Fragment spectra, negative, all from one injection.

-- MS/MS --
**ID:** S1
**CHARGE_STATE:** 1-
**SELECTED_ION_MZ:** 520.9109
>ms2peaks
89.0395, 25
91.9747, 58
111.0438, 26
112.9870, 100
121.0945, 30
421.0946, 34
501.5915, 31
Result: Likely inorganic or metal-containing ion. A better scan would help confirm this. Eluted at 24.7 min. CE 27.5.

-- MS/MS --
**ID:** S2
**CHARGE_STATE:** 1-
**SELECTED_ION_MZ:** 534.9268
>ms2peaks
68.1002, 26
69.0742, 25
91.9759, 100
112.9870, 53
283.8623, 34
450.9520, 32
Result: Likely inorganic or metal-containing ion. Eluted at 25.0 min. CE 27.5.

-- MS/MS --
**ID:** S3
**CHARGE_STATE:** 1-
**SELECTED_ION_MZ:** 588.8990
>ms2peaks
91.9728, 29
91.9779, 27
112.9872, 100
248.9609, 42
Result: Likely inorganic or metal-containing ion. Eluted at 25.0 min. CE 27.5.

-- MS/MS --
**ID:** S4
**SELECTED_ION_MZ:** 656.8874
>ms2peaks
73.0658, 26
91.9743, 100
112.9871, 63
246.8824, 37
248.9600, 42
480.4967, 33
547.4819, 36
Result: Likely inorganic or metal-containing ion. A better scan would help confirm this. Eluted at 25.0 min. CE 27.5.

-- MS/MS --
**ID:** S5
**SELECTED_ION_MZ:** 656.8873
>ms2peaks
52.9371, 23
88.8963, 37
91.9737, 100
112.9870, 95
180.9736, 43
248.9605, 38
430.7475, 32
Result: Likely inorganic or metal-containing ion. Eluted at 24.6 min. CE 27.5.

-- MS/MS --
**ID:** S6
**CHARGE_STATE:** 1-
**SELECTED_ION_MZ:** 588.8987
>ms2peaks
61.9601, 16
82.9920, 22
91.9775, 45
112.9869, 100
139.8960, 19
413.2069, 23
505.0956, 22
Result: Likely inorganic or metal-containing ion. Eluted at 24.7 min. CE 27.5.

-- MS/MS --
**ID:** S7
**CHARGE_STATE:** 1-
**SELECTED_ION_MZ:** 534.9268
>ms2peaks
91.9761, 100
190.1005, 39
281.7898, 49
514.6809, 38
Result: Likely inorganic or metal-containing ion. Eluted at 24.6 min. CE 27.5.

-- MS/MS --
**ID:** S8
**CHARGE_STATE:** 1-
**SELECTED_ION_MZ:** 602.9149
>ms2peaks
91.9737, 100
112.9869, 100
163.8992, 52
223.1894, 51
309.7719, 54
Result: Likely inorganic or metal-containing ion. Eluted at 25.0 min. CE 27.5.

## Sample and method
Species: Mus musculus
Instrument: Thermo Q Exactive Orbitrap
Treatment: dimethyl fumarate
Material: blood plasma
Medium: linoleic acid-enriched diet
Sample: diet: LA; sample source: Plasma; chromatography: Reversed phase; Thermo Acclaim C30 (150 x 2.1mm,3um)
Dataset: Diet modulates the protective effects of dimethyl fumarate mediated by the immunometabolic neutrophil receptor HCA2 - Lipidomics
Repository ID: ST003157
